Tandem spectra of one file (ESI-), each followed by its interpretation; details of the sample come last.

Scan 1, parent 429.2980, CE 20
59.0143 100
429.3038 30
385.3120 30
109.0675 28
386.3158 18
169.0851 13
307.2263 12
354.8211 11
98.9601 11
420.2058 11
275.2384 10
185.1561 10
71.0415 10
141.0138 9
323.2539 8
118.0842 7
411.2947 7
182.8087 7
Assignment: Low-mass fragments fit 59.0143 C2H3O2-. Formula: undetermined. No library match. tR 84 s.

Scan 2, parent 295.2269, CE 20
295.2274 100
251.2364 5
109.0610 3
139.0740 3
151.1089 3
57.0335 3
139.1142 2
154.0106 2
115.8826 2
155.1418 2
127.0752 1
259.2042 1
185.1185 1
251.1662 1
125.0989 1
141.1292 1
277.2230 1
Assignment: Ion formula probably C18H31O3-. tR 84 s.

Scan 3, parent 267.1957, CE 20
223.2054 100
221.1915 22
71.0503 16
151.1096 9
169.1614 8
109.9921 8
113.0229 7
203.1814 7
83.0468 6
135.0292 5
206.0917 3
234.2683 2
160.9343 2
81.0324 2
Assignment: Ion formula probably C16H27O3-. This scan alone may not settle the call. tR 85 s.
Peak assignments: 223.2054 C15H27O- loss of CO2; 221.1915 C15H25O- loss of CH2O2; 71.0503 C4H7O-

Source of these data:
Source given for the study: Mesocricetus auratus
Acquired on: Agilent 6545 QTOF
Study design: Untargeted lipidomics of Syrian hamster brain across hibernation stages: torpor, arousal and euthermic control. The study uses iterative MS/MS to annotate brain lipids and re-identify a methylated lysophosphatidic acid that increases in torpor.
Sample metadata: chromatography: Reversed phase; Agilent InfinityLab Poroshell 120 EC-C18 (100 x 3mm,2.7um); material: Brain
Project: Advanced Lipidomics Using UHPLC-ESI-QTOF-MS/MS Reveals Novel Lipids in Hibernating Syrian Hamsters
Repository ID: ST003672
